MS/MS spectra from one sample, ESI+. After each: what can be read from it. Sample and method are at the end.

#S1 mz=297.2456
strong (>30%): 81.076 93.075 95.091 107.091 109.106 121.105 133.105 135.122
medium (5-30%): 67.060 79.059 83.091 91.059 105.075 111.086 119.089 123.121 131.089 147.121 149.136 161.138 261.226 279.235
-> Ion formula probably C18H33O3+. This scan alone may not settle the call. Some main peaks are unassigned, so the spectrum may be mixed. Eluted at 5.8 min.

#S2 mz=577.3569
strong (>30%): 505.336 [C24H50NaO9+] 577.356 [C27H54NaO11+ (precursor)]
medium (5-30%): 506.340
weak (<5%): 142.942 176.111 188.146 289.191 317.188 447.294 507.342 575.344
-> Ion C27H54NaO11+, likely [M+Na]+ of C27H54O11; structure open. Likely class: Organooxygen compounds. This ion alone may not settle the call. Estimated probability 0.90. Eluted at 5.4 min.

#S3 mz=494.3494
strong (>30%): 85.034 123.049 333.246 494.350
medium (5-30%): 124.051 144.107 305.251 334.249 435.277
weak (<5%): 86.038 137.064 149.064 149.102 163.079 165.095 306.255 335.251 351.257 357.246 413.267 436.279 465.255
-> Ion formula probably C28H48NO6+. This scan alone may not settle the call. Eluted at 5.7 min.

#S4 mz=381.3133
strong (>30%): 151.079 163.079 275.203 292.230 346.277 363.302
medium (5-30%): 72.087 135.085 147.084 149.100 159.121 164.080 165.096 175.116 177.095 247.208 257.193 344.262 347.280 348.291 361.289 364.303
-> Ion formula probably C22H41N2O3+. This scan alone may not settle the call. Some main peaks are unassigned, so the spectrum may be mixed. Eluted at 5.3 min.

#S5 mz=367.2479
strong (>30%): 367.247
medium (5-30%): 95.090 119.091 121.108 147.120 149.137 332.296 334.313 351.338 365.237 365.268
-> Ion formula probably C19H36NaO5+. This ion alone may not settle the call. Eluted at 5.6 min.

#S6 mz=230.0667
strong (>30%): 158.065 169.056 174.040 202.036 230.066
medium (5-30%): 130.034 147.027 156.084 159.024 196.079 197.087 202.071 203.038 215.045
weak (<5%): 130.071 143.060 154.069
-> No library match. Formula candidates: C10H16NOS2+, score 0.15. Neutral losses: CO to 202.071, C2H4 to 202.036. Eluted at 5.6 min.

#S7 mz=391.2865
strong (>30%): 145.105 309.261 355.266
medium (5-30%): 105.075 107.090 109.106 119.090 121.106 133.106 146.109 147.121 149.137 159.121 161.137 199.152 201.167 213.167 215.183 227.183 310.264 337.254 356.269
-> Composition C24H39O4+; not identified further. This scan alone may not settle the call. Eluted at 5.8 min.

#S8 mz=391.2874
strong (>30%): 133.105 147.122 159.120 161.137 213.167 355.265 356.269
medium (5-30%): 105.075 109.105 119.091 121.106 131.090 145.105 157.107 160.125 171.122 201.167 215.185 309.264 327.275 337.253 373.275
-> Composition C24H39O4+; not identified further. This scan alone may not settle the call. Some main peaks are unassigned, so the spectrum may be mixed. Eluted at 5.7 min.

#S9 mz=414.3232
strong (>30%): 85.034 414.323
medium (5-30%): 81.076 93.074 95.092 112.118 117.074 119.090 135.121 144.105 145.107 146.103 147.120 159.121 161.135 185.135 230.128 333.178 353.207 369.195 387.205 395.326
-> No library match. No confident formula. Eluted at 5.3 min.

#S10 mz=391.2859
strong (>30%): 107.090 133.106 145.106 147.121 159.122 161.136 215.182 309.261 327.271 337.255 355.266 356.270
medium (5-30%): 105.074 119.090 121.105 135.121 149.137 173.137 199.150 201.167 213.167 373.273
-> Composition C24H39O4+; not identified further. This scan alone may not settle the call. Some main peaks are unassigned, so the spectrum may be mixed. Eluted at 5.7 min.

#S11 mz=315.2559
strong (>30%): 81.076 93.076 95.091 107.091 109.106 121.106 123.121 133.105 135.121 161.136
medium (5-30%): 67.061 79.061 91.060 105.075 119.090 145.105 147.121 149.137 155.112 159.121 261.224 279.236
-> Ion C18H35O4+, likely [M+H]+ of C18H34O4; structure open. Some main peaks are unassigned, so the spectrum may be mixed. Eluted at 5.8 min.

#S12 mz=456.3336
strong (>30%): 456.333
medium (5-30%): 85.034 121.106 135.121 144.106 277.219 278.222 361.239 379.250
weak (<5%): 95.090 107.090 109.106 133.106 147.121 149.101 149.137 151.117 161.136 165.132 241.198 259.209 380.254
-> Ion formula probably C25H46NO6+. Eluted at 5.6 min.

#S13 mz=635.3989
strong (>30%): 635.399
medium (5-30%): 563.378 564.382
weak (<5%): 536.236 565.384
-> Ion C30H60NaO12+, likely [M+Na]+ of C30H60O12; structure open. This ion alone may not settle the call. Estimated probability 0.77. Eluted at 5.8 min.

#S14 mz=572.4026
strong (>30%): 131.075 505.337 [C26H49O9+]
medium (5-30%): 103.081 132.078
weak (<5%): 117.095 120.083 142.943 175.137 189.116 355.268 389.235 447.295 453.295 455.310 459.290 471.279 472.289 489.290 492.335 506.340 569.248 570.268
-> Ion C27H58NO11+, likely [M+NH4]+ of C27H54O11; structure open. This scan alone may not settle the call. Estimated probability 0.92. Eluted at 5.5 min.
Chance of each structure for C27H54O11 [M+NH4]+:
- CC(O)COC(C)COC(C)COC(C)COC(C)COC(C)COC(C)COC(C)COC(C)C(=O)O (in silico) 19%
- CC(O)COC(C)COC(C)COC(C)C(=O)OC(C)COC(C)COC(C)COC(C)COC(C)CO 6%
- CC(O)COC(C)COC(C)COC(C)COC(C)COC(C)COC(C)COC(C)COCCC(=O)O 3%
- not listed 72%

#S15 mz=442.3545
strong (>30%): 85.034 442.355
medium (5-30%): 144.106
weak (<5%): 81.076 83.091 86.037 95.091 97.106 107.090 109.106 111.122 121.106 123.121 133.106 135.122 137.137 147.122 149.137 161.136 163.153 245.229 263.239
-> Ion formula probably C25H48NO5+. Eluted at 5.7 min.

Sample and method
Source: Mus musculus
MS platform: impact
Study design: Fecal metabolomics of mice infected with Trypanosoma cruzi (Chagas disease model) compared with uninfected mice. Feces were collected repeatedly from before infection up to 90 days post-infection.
Run details: infection phase: post; health: healthy; time: day 28 post-infection; extract: 50% methanol; latitude and longitude as deposited: 32.84 N, 117.26 W; material: feces; method: LC-MS C18 positive ESI, maXis Impact; treatment: uninfected control
Tags: Chagas, fecal, Trypanosoma cruzi
